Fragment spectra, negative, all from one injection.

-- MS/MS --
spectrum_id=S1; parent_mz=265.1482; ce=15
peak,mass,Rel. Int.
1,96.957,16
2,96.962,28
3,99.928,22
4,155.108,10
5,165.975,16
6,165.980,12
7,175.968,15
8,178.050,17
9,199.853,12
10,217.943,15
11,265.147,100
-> Ion formula probably C12H25O4S-. A better scan would help confirm this. The spectrum may be mixed. Retention 10.5 min.

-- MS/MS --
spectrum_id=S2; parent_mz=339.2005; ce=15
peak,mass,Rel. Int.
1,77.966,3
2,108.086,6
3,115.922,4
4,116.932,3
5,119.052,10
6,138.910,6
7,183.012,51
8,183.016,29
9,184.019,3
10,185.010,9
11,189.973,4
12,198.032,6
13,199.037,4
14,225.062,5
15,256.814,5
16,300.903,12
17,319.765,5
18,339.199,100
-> Ion formula probably C19H31O3S-. Retention 10.5 min.

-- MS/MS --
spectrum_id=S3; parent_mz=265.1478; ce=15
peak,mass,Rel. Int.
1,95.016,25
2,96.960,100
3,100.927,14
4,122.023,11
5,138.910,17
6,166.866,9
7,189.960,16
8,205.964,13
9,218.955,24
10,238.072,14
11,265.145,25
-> Ion formula probably C12H25O4S-. The spectrum may be mixed. Retention 10.6 min.

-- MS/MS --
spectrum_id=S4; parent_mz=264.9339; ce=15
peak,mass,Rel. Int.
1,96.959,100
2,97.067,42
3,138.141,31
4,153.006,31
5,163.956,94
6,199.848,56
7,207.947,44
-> Likely inorganic or metal-containing ion. A better scan would help confirm this. Estimated probability 0.78. Retention 11.2 min.

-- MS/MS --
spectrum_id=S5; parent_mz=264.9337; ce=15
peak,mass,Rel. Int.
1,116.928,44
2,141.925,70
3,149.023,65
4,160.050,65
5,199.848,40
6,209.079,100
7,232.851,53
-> Likely inorganic or metal-containing ion. A better scan would help confirm this. Estimated probability 0.78. Retention 11.4 min.

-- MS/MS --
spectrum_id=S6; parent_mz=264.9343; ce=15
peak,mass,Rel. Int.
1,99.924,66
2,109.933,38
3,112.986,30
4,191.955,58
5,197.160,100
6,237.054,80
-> Likely inorganic or metal-containing ion. A better scan would help confirm this. Estimated probability 0.78. Retention 11.8 min.

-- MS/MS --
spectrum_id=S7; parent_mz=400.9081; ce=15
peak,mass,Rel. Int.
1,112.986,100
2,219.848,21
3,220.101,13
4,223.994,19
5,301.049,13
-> Likely salt cluster ion: C6H6O12Na4K-. A better scan would help confirm this. Estimated probability 0.94. Retention 12.1 min.

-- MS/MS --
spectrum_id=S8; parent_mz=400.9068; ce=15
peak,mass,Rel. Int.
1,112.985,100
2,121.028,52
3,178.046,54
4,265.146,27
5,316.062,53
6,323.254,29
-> Likely inorganic or metal-containing ion. A better scan would help confirm this. Estimated probability 0.78. Retention 12.3 min.

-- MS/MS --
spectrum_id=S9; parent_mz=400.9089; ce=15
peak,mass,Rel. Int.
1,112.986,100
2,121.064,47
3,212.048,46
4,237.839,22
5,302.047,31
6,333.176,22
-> Likely salt cluster ion: C6H6O12Na4K-. A better scan would help confirm this. Estimated probability 0.94. Retention 12.4 min.

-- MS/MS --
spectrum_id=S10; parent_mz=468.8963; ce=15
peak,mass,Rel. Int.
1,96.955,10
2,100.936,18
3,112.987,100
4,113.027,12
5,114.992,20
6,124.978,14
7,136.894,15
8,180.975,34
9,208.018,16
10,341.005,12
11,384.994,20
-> Likely inorganic or metal-containing ion. A better scan would help confirm this. Estimated probability 0.78. Retention 12.4 min.

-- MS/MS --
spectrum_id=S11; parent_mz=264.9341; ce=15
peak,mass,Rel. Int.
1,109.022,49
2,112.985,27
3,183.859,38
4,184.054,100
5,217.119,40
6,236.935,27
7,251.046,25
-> Likely inorganic or metal-containing ion. A better scan would help confirm this. Estimated probability 0.78. Retention 12.7 min.

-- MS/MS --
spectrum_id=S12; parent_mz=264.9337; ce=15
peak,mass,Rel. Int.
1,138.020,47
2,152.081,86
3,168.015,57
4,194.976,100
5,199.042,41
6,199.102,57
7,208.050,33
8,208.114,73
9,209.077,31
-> Likely inorganic or metal-containing ion. A better scan would help confirm this. Estimated probability 0.78. Retention 12.8 min.

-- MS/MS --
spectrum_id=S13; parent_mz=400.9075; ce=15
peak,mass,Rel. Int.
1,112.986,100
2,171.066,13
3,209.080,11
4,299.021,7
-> Likely salt cluster ion: C6H6O12Na4K-. A better scan would help confirm this. Estimated probability 0.94. Retention 12.8 min.

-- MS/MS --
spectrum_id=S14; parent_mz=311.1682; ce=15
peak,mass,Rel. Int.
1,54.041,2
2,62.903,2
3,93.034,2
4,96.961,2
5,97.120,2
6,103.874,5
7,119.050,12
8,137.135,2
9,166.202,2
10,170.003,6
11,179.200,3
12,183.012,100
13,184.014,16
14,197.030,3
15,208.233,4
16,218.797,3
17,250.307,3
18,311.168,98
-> Likely C11-LAS, CCCCCCC(CCCC)c1ccc(S(=O)(=O)O)cc1 or a close isomer (C17H28O3S, [M-H]-). A better scan would help confirm this. Estimated probability 0.74. Retention 12.9 min.
Peak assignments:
  311.168 = C17H27O3S- (precursor)
  183.012 = C8H7O3S-
  119.050 = C8H7O-
Chance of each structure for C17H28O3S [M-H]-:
  4-undecan-3-ylbenzenesulfonic acid, CCCCCCCCC(CC)c1ccc(S(=O)(=O)O)cc1 (0.09)
  C11-LAS, CCCCCCC(CCCC)c1ccc(S(=O)(=O)O)cc1 (0.07)
  4-undecan-4-ylbenzenesulfonic acid, CCCCCCCC(CCC)c1ccc(S(=O)(=O)O)cc1 (in silico) (0.03)
  not listed (0.81)

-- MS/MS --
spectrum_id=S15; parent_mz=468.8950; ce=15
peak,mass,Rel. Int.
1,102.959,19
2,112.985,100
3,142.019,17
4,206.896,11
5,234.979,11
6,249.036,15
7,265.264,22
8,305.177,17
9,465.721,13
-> Likely inorganic or metal-containing ion. A better scan would help confirm this. Estimated probability 0.78. Retention 13.0 min.

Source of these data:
Acquired on: Waters SYNAPT G2-S
